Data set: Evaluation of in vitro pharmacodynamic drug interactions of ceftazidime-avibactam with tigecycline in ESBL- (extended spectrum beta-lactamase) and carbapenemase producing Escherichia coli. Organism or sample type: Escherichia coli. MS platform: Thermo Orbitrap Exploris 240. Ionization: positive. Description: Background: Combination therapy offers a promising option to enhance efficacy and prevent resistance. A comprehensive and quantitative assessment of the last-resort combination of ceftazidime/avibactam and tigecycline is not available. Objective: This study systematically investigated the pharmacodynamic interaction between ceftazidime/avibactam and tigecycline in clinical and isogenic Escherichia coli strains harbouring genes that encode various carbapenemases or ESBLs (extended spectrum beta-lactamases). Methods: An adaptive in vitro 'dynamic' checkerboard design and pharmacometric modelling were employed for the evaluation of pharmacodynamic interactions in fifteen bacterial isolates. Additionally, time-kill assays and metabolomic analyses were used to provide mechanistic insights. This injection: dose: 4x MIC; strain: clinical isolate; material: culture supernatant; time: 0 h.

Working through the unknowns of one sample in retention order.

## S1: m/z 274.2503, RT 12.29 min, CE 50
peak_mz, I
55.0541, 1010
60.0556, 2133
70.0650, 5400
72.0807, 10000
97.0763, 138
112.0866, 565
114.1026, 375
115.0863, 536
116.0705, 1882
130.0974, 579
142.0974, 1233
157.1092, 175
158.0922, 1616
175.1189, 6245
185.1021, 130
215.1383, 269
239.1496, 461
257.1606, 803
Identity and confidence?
By mass alone: 130.0974 C5H12N3O+, 116.0705 C5H10NO2+, 115.0863 C5H11N2O+, 72.0807 C4H10N+, 70.0650 C4H8N+, 55.0541 C4H7+. Commonly read as 70.0650 (proline immonium), though other structures fit. The spectrum may be mixed.

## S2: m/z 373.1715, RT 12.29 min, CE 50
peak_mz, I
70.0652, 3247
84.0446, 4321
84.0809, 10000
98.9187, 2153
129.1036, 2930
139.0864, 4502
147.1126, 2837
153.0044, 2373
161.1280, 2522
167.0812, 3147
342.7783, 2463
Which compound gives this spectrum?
Best ion formula, uncertain: C15H25N4O7+.
Peaks: m/z 70.0652 C4H8N+; m/z 84.0446 C4H6NO+; m/z 84.0809 C5H10N+; m/z 139.0864 C7H11N2O+; m/z 147.1126 C6H15N2O2+; m/z 153.0044 C4HN4O3+; m/z 161.1280 C7H17N2O2+; m/z 167.0812 C8H11N2O2+

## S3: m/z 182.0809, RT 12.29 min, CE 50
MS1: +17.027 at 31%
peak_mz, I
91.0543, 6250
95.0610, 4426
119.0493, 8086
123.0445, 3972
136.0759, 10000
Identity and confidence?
Tentatively Tyrosine, NC(Cc1ccc(O)cc1)C(=O)O or a related isomer (C9H11NO3, [M+H]+).
Peaks: m/z 91.0543 C7H7+ (loss of C2H5NO3); m/z 119.0493 C8H7O+ (loss of CH5NO2); m/z 123.0445 C7H7O2+ (loss of C2H5NO); m/z 136.0759 C8H10NO+ (loss of CH2O2)
Chance of each structure for C9H11NO3 [M+H]+: Tyrosine, NC(Cc1ccc(O)cc1)C(=O)O: 42%; 3-Hydroxyphenylalanine, NC(Cc1cccc(O)c1)C(=O)O: 5%; o-Tyrosine, NC(Cc1ccccc1O)C(=O)O: 4%; other: 49%
